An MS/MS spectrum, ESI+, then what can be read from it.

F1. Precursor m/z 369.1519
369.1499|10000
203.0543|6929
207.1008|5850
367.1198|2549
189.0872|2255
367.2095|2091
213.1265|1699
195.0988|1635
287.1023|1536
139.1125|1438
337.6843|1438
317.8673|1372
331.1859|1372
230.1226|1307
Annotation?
Tentative composition C16H26NaO8+. Eluted at 4.0 min.

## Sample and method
Sample origin: Mus musculus
Acquired on: Bruker impact HD (Q-TOF)
Preparation in this study: Tissue and biofluid extracts analysed by LC-MS/MS on a Bruker impact HD Q-TOF.
Material: urine
Time: embryonic day 17.5
Treatment: poly(I:C) (maternal immune stimulation)
Project: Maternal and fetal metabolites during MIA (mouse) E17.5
Tags: Microbiome, pregnancy, fetomaternal
MassIVE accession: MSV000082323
